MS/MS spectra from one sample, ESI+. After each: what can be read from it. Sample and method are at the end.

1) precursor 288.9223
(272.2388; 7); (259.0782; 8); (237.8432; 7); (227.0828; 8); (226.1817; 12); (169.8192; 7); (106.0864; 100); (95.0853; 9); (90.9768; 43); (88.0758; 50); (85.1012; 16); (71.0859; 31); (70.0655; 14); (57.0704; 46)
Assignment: Likely inorganic or metal-containing ion. A better scan would help confirm this. Estimated probability 0.78. Retention time: 4.3 min.

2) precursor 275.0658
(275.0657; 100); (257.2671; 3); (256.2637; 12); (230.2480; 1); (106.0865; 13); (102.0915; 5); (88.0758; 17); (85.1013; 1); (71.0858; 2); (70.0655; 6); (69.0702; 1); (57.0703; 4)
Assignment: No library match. No formula scored well. By mass alone: 106.0865 C4H12NO2+, 88.0758 C4H10NO+, 71.0858 C5H11+, 70.0655 C4H8N+, 69.0702 C5H9+, 57.0703 C4H9+. Commonly read as 70.0655 (proline immonium), though other structures fit. Retention time: 4.3 min.

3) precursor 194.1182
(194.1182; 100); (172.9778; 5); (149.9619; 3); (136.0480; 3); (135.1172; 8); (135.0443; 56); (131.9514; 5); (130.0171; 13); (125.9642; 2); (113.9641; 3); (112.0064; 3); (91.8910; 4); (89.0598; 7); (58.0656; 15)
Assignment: Ion formula probably C11H16NO2+. Estimated probability 0.62. Retention time: 4.3 min.
Annotated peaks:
- 194.1182 C11H16NO2+ precursor
- 135.1172 C10H15+
- 135.0443 C8H7O2+
- 58.0656 C3H8N+
Candidates, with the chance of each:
- (3-carboxyphenyl)methyl-trimethylazanium, C[N+](C)(C)Cc1cccc(C(=O)O)c1 as [M]+ 34%
- (4-carboxyphenyl)methyl-trimethylazanium, C[N+](C)(C)Cc1ccc(C(=O)O)cc1 as [M]+ 12%
- 1,3-Benzodioxolylbutanamine, CCC(N)Cc1ccc2c(c1)OCO2 as [M+H]+ 5%
- something else 49%

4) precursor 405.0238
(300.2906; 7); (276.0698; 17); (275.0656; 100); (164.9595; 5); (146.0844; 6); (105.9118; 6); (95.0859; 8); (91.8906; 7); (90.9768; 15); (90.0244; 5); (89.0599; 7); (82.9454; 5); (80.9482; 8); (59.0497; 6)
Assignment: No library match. No formula scored well. By mass alone: 95.0859 C7H11+, 89.0599 C4H9O2+, 59.0497 C3H7O+. Retention time: 4.3 min.

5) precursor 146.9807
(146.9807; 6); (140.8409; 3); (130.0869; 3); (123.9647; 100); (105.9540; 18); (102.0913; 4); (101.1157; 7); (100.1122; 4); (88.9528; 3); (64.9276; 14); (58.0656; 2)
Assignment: Likely inorganic or metal-containing ion. Estimated probability 0.80. Retention time: 4.4 min.

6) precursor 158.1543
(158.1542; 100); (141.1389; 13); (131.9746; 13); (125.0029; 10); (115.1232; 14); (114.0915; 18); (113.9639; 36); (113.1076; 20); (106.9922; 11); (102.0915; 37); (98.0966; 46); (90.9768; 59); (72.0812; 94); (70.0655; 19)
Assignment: Ion C9H20NO+, likely [M+H]+ of C9H19NO; structure open. Estimated probability 0.89. Retention time: 4.4 min.
Annotated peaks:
- 158.1542 C9H20NO+ precursor
- 114.0915 C6H12NO+
- 102.0915 C5H12NO+
- 98.0966 C6H12N+
- 72.0812 C4H10N+
- 70.0655 C4H8N+
Candidates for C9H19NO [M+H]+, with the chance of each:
- N-(2-methylpropyl)pentanamide, CCCCC(=O)NCC(C)C 6%
- 3-methyl-N-(2-methylpropyl)butanamide, CC(C)CNC(=O)CC(C)C 6%
- N,N-dibutylformamide, CCCCN(C=O)CCCC 4%
- something else 84%

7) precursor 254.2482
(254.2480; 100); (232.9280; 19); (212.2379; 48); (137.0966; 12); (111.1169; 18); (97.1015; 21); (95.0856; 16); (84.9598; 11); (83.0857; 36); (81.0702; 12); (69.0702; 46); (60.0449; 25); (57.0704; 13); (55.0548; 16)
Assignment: Ion C16H32NO+, likely [M+H]+ of C16H31NO; structure open. Estimated probability 0.87. Retention time: 4.4 min.
Annotated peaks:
- 254.2480 C16H32NO+ precursor
- 212.2379 C14H30N+
- 137.0966 C9H13O+
- 111.1169 C8H15+
- 97.1015 C7H13+
- 95.0856 C7H11+
- 83.0857 C6H11+
- 81.0702 C6H9+
- 69.0702 C5H9+
- 60.0449 C2H6NO+
- 57.0704 C4H9+
- 55.0548 C4H7+
Candidates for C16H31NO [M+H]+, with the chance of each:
- N-[(E)-tetradec-2-enyl]acetamide, CCCCCCCCCCCC=CCNC(C)=O 22%
- something else 78%

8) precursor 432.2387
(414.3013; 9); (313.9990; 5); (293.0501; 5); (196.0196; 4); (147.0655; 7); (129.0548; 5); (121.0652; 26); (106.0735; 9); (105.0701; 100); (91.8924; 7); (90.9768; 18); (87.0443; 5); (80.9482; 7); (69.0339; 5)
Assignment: Ion formula probably C24H34NO6+. A better scan would help confirm this. Estimated probability 0.73. Retention time: 4.4 min.
Annotated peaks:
- 147.0655 C6H11O4+
- 129.0548 C6H9O3+
- 121.0652 C8H9O+
- 105.0701 C8H9+
- 87.0443 C4H7O2+
- 69.0339 C4H5O+

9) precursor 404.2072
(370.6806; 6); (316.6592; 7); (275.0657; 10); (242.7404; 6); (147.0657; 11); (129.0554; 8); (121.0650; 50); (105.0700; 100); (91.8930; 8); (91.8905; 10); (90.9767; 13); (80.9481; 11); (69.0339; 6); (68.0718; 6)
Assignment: [M+NH4]+ of C22H26O6; best candidate, uncertain: Cc1ccc(C2OC3COC(c4ccc(C)cc4)OC3C(C(O)CO)O2)cc1. Estimated probability 0.60. Retention time: 4.4 min.
Annotated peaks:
- 147.0657 C6H11O4+
- 129.0554 C6H9O3+
- 121.0650 C8H9O+
- 105.0700 C8H9+
- 69.0339 C4H5O+
Candidates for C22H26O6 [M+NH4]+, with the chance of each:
- Cc1ccc(C2OC3COC(c4ccc(C)cc4)OC3C(C(O)CO)O2)cc1 60%
- something else 40%

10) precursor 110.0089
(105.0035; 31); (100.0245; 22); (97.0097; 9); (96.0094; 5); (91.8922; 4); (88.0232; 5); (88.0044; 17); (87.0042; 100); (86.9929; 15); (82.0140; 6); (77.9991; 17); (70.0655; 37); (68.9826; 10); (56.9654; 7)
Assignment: Reads as magnesium adduct ion (MgC3H4NO2+). Estimated probability 0.94. Retention time: 4.5 min.

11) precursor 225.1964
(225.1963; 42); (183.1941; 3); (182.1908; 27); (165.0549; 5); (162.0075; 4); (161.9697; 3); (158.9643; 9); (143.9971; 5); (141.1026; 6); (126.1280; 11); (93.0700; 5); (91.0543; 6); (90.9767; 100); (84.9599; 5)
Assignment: Ion formula C13H25N2O+; adduct and structure open. A better scan would help confirm this. Some main peaks are unassigned, so the spectrum may be mixed. Retention time: 4.5 min.

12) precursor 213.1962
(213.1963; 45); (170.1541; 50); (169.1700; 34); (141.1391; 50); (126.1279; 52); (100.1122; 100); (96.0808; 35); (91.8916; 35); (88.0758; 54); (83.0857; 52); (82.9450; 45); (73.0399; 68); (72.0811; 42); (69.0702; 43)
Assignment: Ion C12H25N2O+, likely [M+H]+ of C12H24N2O; structure open. Estimated probability 0.89. Retention time: 4.5 min.
Annotated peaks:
- 213.1963 C12H25N2O+ precursor
- 170.1541 C10H20NO+
- 169.1700 C10H21N2+
- 141.1391 C8H17N2+
- 126.1279 C8H16N+
- 100.1122 C6H14N+
- 96.0808 C6H10N+
- 88.0758 C4H10NO+
- 83.0857 C6H11+
- 73.0399 C2H5N2O+
- 72.0811 C4H10N+
- 69.0702 C5H9+

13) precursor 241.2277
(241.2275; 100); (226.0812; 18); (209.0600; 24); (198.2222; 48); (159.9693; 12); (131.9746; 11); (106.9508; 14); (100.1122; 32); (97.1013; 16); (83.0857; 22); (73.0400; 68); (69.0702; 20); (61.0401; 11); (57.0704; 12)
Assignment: Ion C14H29N2O+, likely [M+H]+ of C14H28N2O; structure open. Estimated probability 0.86. Retention time: 4.5 min.
Annotated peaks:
- 241.2275 C14H29N2O+ precursor
- 198.2222 C13H28N+
- 100.1122 C6H14N+
- 97.1013 C7H13+
- 83.0857 C6H11+
- 73.0400 C2H5N2O+
- 69.0702 C5H9+
- 57.0704 C4H9+
Candidates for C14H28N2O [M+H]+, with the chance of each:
- 5,5-dipentyl-1,3-diazinan-2-one, CCCCCC1(CCCCC)CNC(=O)NC1 8%
- 4-undecylimidazolidin-2-one, CCCCCCCCCCCC1CNC(=O)N1 8%
- something else 84%

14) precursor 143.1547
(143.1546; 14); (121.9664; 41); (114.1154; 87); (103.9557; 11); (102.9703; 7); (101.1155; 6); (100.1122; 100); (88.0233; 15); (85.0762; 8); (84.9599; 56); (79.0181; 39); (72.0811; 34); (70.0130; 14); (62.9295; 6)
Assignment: Ion C8H19N2+, likely [M+H]+ of C8H18N2; structure open. Estimated probability 0.74. Retention time: 4.6 min.
Annotated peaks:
- 143.1546 C8H19N2+ precursor
- 100.1122 C6H14N+
- 85.0762 C4H9N2+
- 72.0811 C4H10N+

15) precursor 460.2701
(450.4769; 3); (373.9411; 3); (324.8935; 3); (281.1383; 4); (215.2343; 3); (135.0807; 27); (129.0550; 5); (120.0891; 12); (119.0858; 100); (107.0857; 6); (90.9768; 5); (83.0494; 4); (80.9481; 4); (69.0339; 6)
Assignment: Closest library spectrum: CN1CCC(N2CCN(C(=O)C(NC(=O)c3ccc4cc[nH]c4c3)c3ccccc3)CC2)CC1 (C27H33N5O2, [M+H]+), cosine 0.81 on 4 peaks; too weak to name it. Ranked ion formulas (unconfirmed): C26H38NO6+ (score 0.66, explains 52%). Under C26H38NO6+: peaks explained: 135.0807 C9H11O+, 129.0550 C6H9O3+, 119.0858 C9H11+, 107.0857 C8H11+, 83.0494 C5H7O+, 69.0339 C4H5O+. Retention time: 4.6 min.

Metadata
Source: Homo sapiens
Instrument: Q Exactive
Material: serum
Project: U19 T1000 Serum Untargeted Metabolomics
Tags: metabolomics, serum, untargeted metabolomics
